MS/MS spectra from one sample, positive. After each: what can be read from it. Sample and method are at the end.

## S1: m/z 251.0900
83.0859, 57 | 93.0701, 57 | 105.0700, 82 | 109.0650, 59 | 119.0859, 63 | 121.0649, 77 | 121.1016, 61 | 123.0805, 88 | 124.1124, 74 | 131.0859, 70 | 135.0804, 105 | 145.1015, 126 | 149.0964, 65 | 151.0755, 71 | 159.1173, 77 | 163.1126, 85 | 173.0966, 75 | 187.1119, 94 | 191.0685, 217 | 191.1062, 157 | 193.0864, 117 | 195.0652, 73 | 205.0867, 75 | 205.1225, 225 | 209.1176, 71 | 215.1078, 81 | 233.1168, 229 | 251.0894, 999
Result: Likely formula C11H16O5 ([M+Na]+, ion C11H16NaO5+). (p = 0.80). It comes off at 307 s.
Assigned peaks: 83.0859: C6H11+; 93.0701: C7H9+; 105.0700: C8H9+; 109.0650: C7H9O+; 119.0859: C9H11+; 121.0649: C8H9O+; 121.1016: C9H13+; 123.0805: C8H11O+; 131.0859: C10H11+; 135.0804: C9H11O+; 149.0964: C10H13O+; 151.0755: C9H11O2+; 191.0685: C9H12NaO3+ loss of C2H4O2; 193.0864: C11H13O3+ loss of H3NaO2; 195.0652: C10H11O4+ loss of CH5NaO; 251.0894: C11H16NaO5+ (precursor)

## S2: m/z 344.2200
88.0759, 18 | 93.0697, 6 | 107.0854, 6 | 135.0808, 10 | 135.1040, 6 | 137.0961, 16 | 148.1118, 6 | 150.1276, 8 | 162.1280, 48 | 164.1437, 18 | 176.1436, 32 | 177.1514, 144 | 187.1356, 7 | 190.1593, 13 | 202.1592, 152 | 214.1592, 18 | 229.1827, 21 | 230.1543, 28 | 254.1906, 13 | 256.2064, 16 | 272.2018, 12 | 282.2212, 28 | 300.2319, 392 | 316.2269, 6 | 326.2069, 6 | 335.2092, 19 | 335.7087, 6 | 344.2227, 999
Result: Likely formula C21H29NO3 ([M+H]+, ion C21H30NO3+). Likely class: Pyridines and derivatives. (p = 0.71). It comes off at 307 s.
Candidates for C21H29NO3 [M+H]+, with the chance of each: CCc1cc(CCC2(C3CCCC3)CC(=O)CC(=O)O2)cc(CC)n1 30%; not listed 70%
Assigned peaks: 88.0759: C4H10NO+; 137.0961: C9H13O+; 162.1280: C11H16N+; 164.1437: C11H18N+; 176.1436: C12H18N+; 177.1514: C12H19N+•; 202.1592: C14H20N+; 214.1592: C15H20N+; 230.1543: C15H20NO+; 256.2064: C18H26N+ loss of C3H4O3; 282.2212: C20H28N+ loss of CH2O3; 300.2319: C20H30NO+ loss of CO2; 344.2227: C21H30NO3+ (precursor)

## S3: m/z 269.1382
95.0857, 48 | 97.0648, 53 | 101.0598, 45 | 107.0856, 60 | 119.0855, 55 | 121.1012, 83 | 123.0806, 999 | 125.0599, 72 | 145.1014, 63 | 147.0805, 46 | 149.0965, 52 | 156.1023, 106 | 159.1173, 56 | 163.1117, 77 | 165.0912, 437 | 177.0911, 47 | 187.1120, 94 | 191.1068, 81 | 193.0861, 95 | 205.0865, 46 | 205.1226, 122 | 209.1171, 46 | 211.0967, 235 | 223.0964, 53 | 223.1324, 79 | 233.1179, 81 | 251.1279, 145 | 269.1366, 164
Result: Ion formula C14H21O5+; adduct and structure open. This scan alone may not settle the call. (p = 0.96). It comes off at 299 s.
Assigned peaks: 95.0857: C7H11+; 97.0648: C6H9O+; 101.0598: C5H9O2+; 107.0856: C8H11+; 119.0855: C9H11+; 121.1012: C9H13+; 123.0806: C8H11O+; 125.0599: C7H9O2+; 145.1014: C11H13+; 147.0805: C10H11O+; 149.0965: C10H13O+; 159.1173: C12H15+; 163.1117: C11H15O+; 165.0912: C10H13O2+; 177.0911: C11H13O2+ loss of C3H8O3; 187.1120: C13H15O+ loss of CH6O4; 191.1068: C12H15O2+ loss of C2H6O3; 193.0861: C11H13O3+ loss of C3H8O2; 205.0865: C12H13O3+ loss of C2H8O2; 205.1226: C13H17O2+ loss of CH2O2 + H2O; 209.1171: C12H17O3+ loss of C2H4O2; 211.0967: C11H15O4+ loss of C3H6O; 223.0964: C12H15O4+ loss of C2H6O; 223.1324: C13H19O3+ loss of CH2O2; 233.1179: C14H17O3+ loss of 2 H2O; 251.1279: C14H19O4+ loss of H2O; 269.1366: C14H21O5+ (precursor)

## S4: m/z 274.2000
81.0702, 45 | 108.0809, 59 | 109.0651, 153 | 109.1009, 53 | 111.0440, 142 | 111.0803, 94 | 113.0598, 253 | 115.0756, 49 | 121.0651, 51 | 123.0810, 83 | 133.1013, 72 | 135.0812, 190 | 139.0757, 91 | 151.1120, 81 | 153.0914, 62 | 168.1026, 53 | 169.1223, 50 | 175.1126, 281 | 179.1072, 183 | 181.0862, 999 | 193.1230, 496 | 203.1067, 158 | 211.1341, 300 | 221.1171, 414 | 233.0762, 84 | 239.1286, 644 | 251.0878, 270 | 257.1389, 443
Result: Likely formula C14H24O4 ([M+NH4]+, ion C14H28NO4+). Some main peaks are unassigned, so the spectrum may be mixed. It comes off at 316 s.

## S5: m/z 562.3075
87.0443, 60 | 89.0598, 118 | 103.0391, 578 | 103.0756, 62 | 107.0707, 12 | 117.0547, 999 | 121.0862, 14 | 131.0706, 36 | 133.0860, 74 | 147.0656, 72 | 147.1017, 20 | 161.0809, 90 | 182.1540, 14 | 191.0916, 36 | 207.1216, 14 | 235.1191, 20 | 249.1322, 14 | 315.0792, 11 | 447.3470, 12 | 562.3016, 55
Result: [M+NH4]+ of C23H44O14; best candidate, uncertain: COC(=O)COCCOCCOCCOCCOCCOCCOCCOCCOCCOCC(=O)O. (p = 0.63). It comes off at 303 s.
Candidates for C23H44O14 [M+NH4]+, with the chance of each: COC(=O)COCCOCCOCCOCCOCCOCCOCCOCCOCCOCC(=O)O 63%; not listed 37%
Assigned peaks: 87.0443: C4H7O2+; 89.0598: C4H9O2+; 103.0391: C4H7O3+; 103.0756: C5H11O2+; 117.0547: C5H9O3+; 133.0860: C6H13O3+; 147.0656: C6H11O4+; 161.0809: C7H13O4+; 562.3016: C23H48NO14+ (precursor)

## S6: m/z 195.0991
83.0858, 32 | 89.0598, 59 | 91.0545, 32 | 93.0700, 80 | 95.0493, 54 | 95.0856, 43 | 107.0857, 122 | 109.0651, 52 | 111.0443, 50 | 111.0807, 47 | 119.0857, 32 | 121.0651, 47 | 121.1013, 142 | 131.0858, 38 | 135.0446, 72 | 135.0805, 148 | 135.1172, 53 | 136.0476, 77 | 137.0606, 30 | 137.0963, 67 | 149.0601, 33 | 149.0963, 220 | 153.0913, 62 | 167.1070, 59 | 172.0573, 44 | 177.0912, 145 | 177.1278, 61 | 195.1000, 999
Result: Best ion formula, uncertain: C9H16NaO3+. (p = 0.59). It comes off at 314 s.
Assigned peaks: 83.0858: C6H11+; 89.0598: C4H9O2+; 91.0545: C7H7+; 93.0700: C7H9+; 95.0493: C6H7O+; 95.0856: C7H11+; 107.0857: C8H11+ loss of CH5NaO3; 109.0651: C7H9O+ loss of C2H7NaO2; 111.0443: C6H7O2+ loss of C3H9NaO; 111.0807: C7H11O+ loss of C2H5NaO2; 119.0857: C9H11+ loss of H5NaO3; 121.0651: C8H9O+ loss of CH7NaO2; 121.1013: C9H13+ loss of H3NaO3; 135.0805: C9H11O+ loss of H5NaO2; 137.0963: C9H13O+ loss of H3NaO2; 153.0913: C9H13O2+ loss of H3NaO; 195.1000: C9H16NaO3+ (precursor)

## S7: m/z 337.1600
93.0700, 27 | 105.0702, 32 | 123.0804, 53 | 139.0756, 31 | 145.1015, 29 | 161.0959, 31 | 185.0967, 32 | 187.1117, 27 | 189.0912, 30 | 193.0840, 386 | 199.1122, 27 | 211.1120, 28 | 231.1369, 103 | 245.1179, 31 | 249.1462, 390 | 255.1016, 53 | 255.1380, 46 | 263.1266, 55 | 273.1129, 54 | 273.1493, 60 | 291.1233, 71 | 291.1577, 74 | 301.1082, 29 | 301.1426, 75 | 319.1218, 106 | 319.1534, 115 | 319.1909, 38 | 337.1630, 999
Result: Reads as calcium adduct ion (CaC13H31NO4S+). This scan alone may not settle the call. (p = 0.69). It comes off at 302 s.

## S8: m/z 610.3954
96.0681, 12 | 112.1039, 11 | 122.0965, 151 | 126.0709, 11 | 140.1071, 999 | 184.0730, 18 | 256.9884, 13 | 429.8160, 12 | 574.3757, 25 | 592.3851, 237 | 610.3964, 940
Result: Best ion formula, uncertain: C33H56NO9+. (p = 0.58). It comes off at 305 s.
Assigned peaks: 122.0965: C8H12N+; 140.1071: C8H14NO+; 592.3851: C33H54NO8+ loss of H2O; 610.3964: C33H56NO9+ (precursor)

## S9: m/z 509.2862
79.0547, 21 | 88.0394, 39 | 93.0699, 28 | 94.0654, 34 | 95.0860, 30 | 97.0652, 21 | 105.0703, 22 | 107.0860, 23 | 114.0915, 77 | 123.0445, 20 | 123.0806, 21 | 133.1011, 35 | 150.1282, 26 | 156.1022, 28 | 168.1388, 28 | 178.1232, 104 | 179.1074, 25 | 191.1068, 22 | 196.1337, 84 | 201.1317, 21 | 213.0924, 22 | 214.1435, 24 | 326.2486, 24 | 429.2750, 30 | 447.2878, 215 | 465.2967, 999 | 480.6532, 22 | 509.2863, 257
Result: Best ion formula, uncertain: C26H41N2O8+. (p = 0.53). It comes off at 310 s.
Assigned peaks: 114.0915: C6H12NO+; 178.1232: C11H16NO+; 196.1337: C11H18NO2+; 447.2878: C25H39N2O5+ loss of CH2O3; 465.2967: C25H41N2O6+ loss of CO2; 509.2863: C26H41N2O8+ (precursor)

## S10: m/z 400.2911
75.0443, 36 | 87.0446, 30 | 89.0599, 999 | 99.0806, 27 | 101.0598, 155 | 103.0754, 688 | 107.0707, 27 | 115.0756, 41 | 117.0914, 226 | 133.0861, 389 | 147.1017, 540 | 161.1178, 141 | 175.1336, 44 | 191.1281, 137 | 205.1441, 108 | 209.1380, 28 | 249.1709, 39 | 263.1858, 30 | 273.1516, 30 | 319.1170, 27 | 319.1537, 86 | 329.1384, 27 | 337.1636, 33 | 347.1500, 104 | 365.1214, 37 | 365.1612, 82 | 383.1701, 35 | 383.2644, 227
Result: Likely formula C18H38O8 ([M+NH4]+, ion C18H42NO8+). Likely class: Organooxygen compounds. (p = 0.84). It comes off at 316 s.
Assigned peaks: 89.0599: C4H9O2+; 101.0598: C5H9O2+; 103.0754: C5H11O2+; 115.0756: C6H11O2+; 117.0914: C6H13O2+; 133.0861: C6H13O3+; 147.1017: C7H15O3+; 161.1178: C8H17O3+; 175.1336: C9H19O3+; 191.1281: C9H19O4+; 205.1441: C10H21O4+; 383.2644: C18H39O8+ loss of NH3

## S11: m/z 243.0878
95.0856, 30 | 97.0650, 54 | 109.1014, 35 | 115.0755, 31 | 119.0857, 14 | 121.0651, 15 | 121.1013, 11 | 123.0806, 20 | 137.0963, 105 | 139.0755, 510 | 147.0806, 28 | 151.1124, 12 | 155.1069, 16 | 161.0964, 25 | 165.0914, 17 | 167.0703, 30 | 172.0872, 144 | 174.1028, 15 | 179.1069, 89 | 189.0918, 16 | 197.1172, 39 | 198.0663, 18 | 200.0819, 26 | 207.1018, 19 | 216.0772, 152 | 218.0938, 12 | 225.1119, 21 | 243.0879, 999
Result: Ion formula C12H11N4O2+; adduct and structure open. It comes off at 317 s.

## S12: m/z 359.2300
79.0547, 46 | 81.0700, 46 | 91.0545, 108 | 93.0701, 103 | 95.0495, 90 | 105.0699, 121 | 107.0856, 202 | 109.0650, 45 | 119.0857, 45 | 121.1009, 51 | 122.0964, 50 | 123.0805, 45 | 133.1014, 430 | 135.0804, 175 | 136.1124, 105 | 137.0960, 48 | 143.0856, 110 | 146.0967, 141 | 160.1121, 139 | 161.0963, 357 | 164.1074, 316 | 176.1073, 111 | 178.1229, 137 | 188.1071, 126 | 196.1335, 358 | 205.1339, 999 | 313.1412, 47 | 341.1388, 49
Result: Candidate ion formulas, none certain: C16H31N4O5+ (score 0.67, explains 88%). Top candidate: [M+H]+ of C16H30N4O5. If C16H31N4O5+: assigned ions: 196.1335 C11H18NO2+, 188.1071 C12H14NO+, 178.1229 C11H16NO+, 176.1073 C11H14NO+, 164.1074 C10H14NO+, 161.0963 C11H13O+, 160.1121 C11H14N+, 146.0967 C10H12N+, 143.0856 C11H11+, 137.0960 C9H13O+, 136.1124 C9H14N+, 135.0804 C9H11O+, 133.1014 C10H13+, 123.0805 C8H11O+, 122.0964 C8H12N+, 121.1009 C9H13+, 119.0857 C9H11+, 109.0650 C7H9O+, 107.0856 C8H11+, 105.0699 C8H9+, 95.0495 C6H7O+, 93.0701 C7H9+, 91.0545 C7H7+, 81.0700 C6H9+, 79.0547 C6H7+. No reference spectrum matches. It comes off at 305 s.

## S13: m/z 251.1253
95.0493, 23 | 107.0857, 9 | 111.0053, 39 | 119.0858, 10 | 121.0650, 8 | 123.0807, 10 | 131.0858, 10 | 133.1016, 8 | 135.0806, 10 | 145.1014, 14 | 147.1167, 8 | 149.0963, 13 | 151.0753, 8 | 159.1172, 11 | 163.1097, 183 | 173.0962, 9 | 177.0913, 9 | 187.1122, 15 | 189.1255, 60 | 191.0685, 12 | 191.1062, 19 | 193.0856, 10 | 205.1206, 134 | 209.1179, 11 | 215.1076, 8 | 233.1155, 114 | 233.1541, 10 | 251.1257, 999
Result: Likely formula C12H20O4 ([M+Na]+, ion C12H20NaO4+). (p = 0.80). It comes off at 313 s.
Assigned peaks: 95.0493: C6H7O+; 107.0857: C8H11+; 111.0053: C3H4NaO3+; 119.0858: C9H11+; 121.0650: C8H9O+; 123.0807: C8H11O+; 131.0858: C10H11+; 133.1016: C10H13+; 135.0806: C9H11O+; 145.1014: C11H13+; 147.1167: C11H15+; 149.0963: C10H13O+; 151.0753: C9H11O2+; 159.1172: C12H15+ loss of H5NaO4; 163.1097: C9H16NaO+ loss of C3H4O3; 173.0962: C12H13O+ loss of H7NaO3; 177.0913: C11H13O2+ loss of CH7NaO2; 189.1255: C11H18NaO+ loss of CH2O3; 191.0685: C9H12NaO3+ loss of C3H8O; 191.1062: C12H15O2+ loss of H5NaO2; 205.1206: C11H18NaO2+ loss of CH2O2; 209.1179: C12H17O3+ loss of H3NaO; 233.1155: C12H18NaO3+ loss of H2O; 251.1257: C12H20NaO4+ (precursor)

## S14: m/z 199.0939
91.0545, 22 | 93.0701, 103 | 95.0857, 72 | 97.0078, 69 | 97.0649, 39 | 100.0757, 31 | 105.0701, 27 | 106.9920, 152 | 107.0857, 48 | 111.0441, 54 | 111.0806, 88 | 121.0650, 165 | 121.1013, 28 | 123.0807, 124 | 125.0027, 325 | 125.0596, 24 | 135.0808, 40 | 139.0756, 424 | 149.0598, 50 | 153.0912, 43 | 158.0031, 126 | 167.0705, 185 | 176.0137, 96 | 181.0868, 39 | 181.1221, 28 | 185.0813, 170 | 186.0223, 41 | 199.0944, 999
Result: Ion formula C8H16NaO4+; adduct and structure open. This ion alone may not settle the call. It comes off at 313 s.

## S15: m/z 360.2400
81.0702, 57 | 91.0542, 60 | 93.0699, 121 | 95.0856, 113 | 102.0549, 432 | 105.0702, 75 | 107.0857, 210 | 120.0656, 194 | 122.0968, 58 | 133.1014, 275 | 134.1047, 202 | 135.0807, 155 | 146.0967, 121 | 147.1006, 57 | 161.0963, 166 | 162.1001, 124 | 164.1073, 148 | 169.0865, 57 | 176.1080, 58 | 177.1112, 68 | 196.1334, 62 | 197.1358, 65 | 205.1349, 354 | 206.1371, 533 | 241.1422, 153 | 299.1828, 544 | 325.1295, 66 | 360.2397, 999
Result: Likely formula C18H33NO6 ([M+H]+, ion C18H34NO6+). This scan alone may not settle the call. (p = 0.81). It comes off at 303 s.
Assigned peaks: 81.0702: C6H9+; 91.0542: C7H7+; 93.0699: C7H9+; 95.0856: C7H11+; 102.0549: C4H8NO2+; 105.0702: C8H9+; 107.0857: C8H11+; 120.0656: C4H10NO3+; 122.0968: C8H12N+; 133.1014: C10H13+; 135.0807: C9H11O+; 146.0967: C10H12N+; 161.0963: C11H13O+; 164.1073: C10H14NO+; 169.0865: C9H13O3+; 176.1080: C11H14NO+; 196.1334: C11H18NO2+; 360.2397: C18H34NO6+ (precursor)

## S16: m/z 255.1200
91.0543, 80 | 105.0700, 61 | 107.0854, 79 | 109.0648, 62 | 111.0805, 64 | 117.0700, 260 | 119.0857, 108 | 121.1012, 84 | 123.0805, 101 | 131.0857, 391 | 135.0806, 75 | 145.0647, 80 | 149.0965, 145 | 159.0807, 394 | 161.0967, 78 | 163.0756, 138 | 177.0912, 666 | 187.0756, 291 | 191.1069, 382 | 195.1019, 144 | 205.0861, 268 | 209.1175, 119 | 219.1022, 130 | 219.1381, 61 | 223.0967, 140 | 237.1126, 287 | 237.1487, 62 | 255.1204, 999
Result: Likely formula C11H20O5 ([M+Na]+, ion C11H20NaO5+). This scan alone may not settle the call. (p = 0.82). It comes off at 311 s.
Assigned peaks: 91.0543: C7H7+; 105.0700: C8H9+; 107.0854: C8H11+; 109.0648: C7H9O+; 111.0805: C7H11O+; 117.0700: C9H9+; 119.0857: C9H11+; 121.1012: C9H13+; 123.0805: C8H11O+; 131.0857: C10H11+; 135.0806: C9H11O+; 145.0647: C10H9O+; 149.0965: C10H13O+; 159.0807: C11H11O+ loss of H9NaO4; 161.0967: C11H13O+ loss of H7NaO4; 163.0756: C10H11O2+ loss of CH9NaO3; 177.0912: C11H13O2+ loss of H7NaO3; 195.1019: C11H15O3+ loss of H5NaO2; 255.1204: C11H20NaO5+ (precursor)

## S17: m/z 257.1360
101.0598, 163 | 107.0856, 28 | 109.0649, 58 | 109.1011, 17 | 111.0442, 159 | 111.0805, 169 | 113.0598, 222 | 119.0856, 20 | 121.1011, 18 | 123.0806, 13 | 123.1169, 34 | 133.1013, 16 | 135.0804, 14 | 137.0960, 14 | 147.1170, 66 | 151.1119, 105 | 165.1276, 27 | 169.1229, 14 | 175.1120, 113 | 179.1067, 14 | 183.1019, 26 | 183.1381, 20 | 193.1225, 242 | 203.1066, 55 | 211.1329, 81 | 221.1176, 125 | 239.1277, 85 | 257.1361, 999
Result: By mass alone: 147.1170 C11H15+, 133.1013 C10H13+, 121.1011 C9H13+, 119.0856 C9H11+, 107.0856 C8H11+, 101.0598 C5H9O2+. No confident formula. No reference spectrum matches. It comes off at 301 s.

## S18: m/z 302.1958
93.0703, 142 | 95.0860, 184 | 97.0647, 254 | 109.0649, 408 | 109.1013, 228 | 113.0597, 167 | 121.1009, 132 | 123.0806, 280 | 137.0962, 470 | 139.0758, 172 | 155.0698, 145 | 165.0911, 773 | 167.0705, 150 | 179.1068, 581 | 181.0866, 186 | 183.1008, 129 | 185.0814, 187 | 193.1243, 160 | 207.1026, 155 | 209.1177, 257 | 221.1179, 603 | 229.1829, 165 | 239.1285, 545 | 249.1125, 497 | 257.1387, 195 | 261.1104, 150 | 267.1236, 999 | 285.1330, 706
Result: Best ion formula, uncertain: C15H28NO5+. This scan alone may not settle the call. (p = 0.90). It comes off at 305 s.
Assigned peaks: 93.0703: C7H9+; 95.0860: C7H11+; 97.0647: C6H9O+; 109.0649: C7H9O+; 109.1013: C8H13+; 113.0597: C6H9O2+; 121.1009: C9H13+; 123.0806: C8H11O+; 137.0962: C9H13O+; 139.0758: C8H11O2+; 155.0698: C8H11O3+; 165.0911: C10H13O2+; 185.0814: C9H13O4+; 207.1026: C12H15O3+ loss of C3H13NO2; 209.1177: C12H17O3+ loss of C3H11NO2; 221.1179: C13H17O3+ loss of C2H11NO2; 239.1285: C13H19O4+ loss of C2H9NO; 257.1387: C13H21O5+ loss of C2H7N

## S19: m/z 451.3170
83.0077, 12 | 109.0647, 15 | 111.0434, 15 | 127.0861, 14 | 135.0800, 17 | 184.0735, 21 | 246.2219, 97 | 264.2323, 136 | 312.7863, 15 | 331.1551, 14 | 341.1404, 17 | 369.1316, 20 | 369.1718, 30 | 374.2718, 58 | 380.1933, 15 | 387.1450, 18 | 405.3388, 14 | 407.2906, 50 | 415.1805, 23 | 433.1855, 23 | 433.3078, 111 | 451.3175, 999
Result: Best ion formula, uncertain: C25H43N2O5+. (p = 0.61). It comes off at 308 s.
Candidates, with the chance of each: CCCCNC(=O)C(C)CC(O)C(N)CC(Cc1cccc(C(=O)OC)c1OC)C(C)C as [M+H]+ 16%; CCCCCCCCc1ccc(CCC(COC(C)=O)(COC(C)=O)NC(C)=O)cc1 as [M+NH4]+ 3%; not listed 81%
Assigned peaks: 109.0647: C7H9O+; 111.0434: C6H7O2+; 127.0861: C6H11N2O+; 135.0800: C9H11O+; 184.0735: C9H12O4+•; 246.2219: C17H28N+; 264.2323: C17H30NO+; 407.2906: C23H39N2O4+ loss of C2H4O; 433.3078: C25H41N2O4+ loss of H2O; 451.3175: C25H43N2O5+ (precursor)

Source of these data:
Species: Pseudo-nitzschia multiseries
MS platform: Q-Exactive
Preparation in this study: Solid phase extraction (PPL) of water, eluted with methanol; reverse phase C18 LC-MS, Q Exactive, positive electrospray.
Material: culture dissolved organic matter
Extract: unfiltered
Study: Pseudonitzschia Metabolomes
Repository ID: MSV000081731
